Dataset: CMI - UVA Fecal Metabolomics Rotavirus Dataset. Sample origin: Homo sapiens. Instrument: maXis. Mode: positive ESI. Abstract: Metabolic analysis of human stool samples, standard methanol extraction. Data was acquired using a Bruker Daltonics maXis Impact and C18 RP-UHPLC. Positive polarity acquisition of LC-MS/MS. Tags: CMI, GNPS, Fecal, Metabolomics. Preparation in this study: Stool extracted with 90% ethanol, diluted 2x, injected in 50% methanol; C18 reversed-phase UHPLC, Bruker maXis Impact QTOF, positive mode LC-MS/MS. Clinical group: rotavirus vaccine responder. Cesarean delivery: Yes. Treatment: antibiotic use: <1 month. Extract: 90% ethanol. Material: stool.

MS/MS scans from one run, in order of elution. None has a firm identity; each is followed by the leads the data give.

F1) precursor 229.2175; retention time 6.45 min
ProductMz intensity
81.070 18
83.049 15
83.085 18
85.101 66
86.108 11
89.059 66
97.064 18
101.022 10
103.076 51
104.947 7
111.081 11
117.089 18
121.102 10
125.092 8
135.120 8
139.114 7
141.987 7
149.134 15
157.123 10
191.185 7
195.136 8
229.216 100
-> Ion C14H29O2+, likely [M+H]+ of C14H28O2; structure open. A better scan would help confirm this.
Possible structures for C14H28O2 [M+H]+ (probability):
Ethyl dodecanoate, CCCCCCCCCCCC(=O)OCC 0.07
Myristic acid, CCCCCCCCCCCCCC(=O)O 0.07
something else 0.86

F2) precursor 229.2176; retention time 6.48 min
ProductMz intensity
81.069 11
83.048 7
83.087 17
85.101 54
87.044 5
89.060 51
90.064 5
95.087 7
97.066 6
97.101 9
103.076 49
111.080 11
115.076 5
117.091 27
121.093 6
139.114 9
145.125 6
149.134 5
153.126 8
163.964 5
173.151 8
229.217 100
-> Ion C14H29O2+, likely [M+H]+ of C14H28O2; structure open.

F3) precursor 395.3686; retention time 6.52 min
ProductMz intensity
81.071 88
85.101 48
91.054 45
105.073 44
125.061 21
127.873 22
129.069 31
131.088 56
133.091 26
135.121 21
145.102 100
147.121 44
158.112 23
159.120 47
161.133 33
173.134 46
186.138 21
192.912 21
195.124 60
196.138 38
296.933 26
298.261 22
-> Small ions: 161.133 C12H17+, 145.102 C11H13+, 91.054 C7H7+, 85.101 C6H13+. Formula: undetermined. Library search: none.

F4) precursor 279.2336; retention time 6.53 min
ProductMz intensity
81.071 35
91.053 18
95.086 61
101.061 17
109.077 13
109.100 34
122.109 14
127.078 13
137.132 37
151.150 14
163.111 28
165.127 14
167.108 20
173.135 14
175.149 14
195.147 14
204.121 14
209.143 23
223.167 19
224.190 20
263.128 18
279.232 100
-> Fragments: 175.149 C13H19+, 167.108 C10H15O2+, 151.150 C11H19+, 137.132 C10H17+, 95.086 C7H11+, 81.071 C6H9+. Best ion formula, uncertain: C18H31O2+.

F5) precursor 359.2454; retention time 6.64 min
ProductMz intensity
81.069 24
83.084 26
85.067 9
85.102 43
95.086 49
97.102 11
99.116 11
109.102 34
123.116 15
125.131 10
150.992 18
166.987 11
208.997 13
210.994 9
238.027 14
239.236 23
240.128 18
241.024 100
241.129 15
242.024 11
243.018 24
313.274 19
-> Likely metal adduct ion.

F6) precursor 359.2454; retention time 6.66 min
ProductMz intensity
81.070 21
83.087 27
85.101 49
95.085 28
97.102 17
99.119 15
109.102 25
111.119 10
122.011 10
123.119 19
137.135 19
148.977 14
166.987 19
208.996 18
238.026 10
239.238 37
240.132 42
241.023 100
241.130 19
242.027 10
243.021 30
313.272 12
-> Likely metal adduct ion.

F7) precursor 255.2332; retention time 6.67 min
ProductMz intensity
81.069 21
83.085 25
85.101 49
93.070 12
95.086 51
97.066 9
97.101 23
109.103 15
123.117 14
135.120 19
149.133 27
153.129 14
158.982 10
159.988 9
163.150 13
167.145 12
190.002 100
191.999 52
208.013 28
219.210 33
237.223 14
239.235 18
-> Mass differences fit H2O to 237.223. The ion is C16H31O2+. A better scan would help confirm this.

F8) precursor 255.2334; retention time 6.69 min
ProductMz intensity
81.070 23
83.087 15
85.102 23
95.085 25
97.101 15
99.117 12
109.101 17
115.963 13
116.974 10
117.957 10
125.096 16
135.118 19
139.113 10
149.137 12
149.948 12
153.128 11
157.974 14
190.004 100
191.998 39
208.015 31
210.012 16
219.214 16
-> The ion is C16H31O2+. A better scan would help confirm this. Some main peaks are unassigned, so the spectrum may be mixed.

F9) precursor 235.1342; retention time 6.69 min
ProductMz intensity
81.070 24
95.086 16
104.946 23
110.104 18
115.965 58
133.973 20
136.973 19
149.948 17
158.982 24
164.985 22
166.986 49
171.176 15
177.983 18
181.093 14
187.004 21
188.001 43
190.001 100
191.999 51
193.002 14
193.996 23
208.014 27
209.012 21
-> Best ion formula, uncertain: C14H19O3+. A better scan would help confirm this. Some main peaks are unassigned, so the spectrum may be mixed.

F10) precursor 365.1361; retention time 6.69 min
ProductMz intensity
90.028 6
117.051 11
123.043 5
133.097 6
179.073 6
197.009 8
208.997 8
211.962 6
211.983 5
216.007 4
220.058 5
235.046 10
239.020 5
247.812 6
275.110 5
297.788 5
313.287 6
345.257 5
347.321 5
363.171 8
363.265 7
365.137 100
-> Best ion formula, uncertain: C20H22NaO5+. A better scan would help confirm this.

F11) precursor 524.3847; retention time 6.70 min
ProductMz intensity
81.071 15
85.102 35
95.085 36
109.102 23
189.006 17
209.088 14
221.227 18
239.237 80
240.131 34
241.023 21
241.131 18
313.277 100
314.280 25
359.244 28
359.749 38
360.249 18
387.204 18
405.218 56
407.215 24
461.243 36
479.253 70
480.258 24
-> Small ions: 109.102 C8H13+, 85.102 C6H13+. Formula: undetermined. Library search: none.

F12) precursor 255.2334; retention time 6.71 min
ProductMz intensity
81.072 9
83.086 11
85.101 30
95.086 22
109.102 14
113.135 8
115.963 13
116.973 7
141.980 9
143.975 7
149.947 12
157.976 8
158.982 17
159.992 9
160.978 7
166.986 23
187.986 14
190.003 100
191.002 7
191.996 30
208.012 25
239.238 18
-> Assigned ions: 95.086 C7H11+, 85.101 C6H13+. Best ion formula, uncertain: C16H31O2+. Some main peaks are unassigned, so the spectrum may be mixed.

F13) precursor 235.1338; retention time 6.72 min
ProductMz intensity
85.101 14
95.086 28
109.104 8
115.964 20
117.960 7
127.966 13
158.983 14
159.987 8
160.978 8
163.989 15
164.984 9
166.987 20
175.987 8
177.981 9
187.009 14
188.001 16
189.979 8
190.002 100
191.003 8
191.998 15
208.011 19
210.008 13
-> Best ion formula, uncertain: C14H19O3+. A better scan would help confirm this. Some main peaks are unassigned, so the spectrum may be mixed.

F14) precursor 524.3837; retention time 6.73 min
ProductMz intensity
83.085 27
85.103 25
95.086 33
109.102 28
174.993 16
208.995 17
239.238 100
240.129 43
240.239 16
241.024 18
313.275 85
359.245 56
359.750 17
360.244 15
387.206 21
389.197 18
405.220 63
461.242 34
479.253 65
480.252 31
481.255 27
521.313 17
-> Small ions: 109.102 C8H13+, 95.086 C7H11+, 83.085 C6H11+. Formula: undetermined. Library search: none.

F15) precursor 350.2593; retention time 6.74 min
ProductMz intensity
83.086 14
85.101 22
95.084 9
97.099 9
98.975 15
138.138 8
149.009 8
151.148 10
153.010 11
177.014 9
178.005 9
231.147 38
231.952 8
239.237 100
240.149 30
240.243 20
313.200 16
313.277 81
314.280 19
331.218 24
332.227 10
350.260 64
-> Small ions: 85.101 C6H13+, 83.086 C6H11+. Formula: undetermined. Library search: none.

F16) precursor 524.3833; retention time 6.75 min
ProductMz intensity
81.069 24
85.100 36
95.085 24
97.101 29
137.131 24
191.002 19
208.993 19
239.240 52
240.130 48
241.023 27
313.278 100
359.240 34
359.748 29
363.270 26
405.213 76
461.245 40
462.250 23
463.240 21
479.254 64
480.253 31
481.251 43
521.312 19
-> Small ions: 97.101 C7H13+. Formula: undetermined. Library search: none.

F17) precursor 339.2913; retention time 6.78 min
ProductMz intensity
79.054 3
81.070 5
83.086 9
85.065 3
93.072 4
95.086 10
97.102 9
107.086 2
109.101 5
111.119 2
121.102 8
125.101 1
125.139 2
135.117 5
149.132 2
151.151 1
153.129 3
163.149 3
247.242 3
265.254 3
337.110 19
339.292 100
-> Peaks explained: 135.117 C10H15+, 121.102 C9H13+, 109.101 C8H13+, 97.102 C7H13+, 95.086 C7H11+, 83.086 C6H11+. Best ion formula, uncertain: C21H39O3+.

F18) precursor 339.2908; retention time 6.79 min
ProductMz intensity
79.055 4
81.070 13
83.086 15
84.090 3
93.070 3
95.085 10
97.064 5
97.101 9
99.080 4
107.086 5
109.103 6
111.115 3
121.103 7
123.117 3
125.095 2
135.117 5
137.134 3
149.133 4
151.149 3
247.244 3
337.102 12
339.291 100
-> Main product ions: 135.117 C10H15+, 121.103 C9H13+, 97.101 C7H13+, 95.085 C7H11+, 83.086 C6H11+, 81.070 C6H9+. Best ion formula, uncertain: C21H39O3+.

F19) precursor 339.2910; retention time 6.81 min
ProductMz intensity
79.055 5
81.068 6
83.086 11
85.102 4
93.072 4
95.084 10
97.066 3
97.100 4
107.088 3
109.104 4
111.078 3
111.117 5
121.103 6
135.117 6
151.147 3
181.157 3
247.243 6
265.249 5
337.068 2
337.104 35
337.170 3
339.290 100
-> The ion is C21H39O3+. A better scan would help confirm this.

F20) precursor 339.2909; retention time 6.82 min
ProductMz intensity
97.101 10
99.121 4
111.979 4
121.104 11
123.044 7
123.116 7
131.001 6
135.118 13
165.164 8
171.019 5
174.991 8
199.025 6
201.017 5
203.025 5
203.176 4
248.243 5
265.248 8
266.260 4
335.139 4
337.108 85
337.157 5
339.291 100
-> Best ion formula, uncertain: C21H39O3+.

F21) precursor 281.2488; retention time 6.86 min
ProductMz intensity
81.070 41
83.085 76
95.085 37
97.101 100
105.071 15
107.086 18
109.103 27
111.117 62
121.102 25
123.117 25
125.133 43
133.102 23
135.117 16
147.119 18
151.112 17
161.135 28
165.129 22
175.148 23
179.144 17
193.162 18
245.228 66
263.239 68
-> Mass differences fit H2O to 263.239, 2 H2O to 245.228. Fragments: 97.101 C7H13+, 83.085 C6H11+. Ion C18H33O2+, likely [M+H]+ of C18H32O2; structure open.

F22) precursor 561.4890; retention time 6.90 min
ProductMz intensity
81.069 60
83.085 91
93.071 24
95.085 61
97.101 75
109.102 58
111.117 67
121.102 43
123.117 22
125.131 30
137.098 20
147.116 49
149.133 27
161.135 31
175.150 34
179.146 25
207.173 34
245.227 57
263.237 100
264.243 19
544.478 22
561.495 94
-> Small ions: 149.133 C11H17+, 123.117 C9H15+, 121.102 C9H13+, 111.117 C8H15+, 97.101 C7H13+. Formula: undetermined. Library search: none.
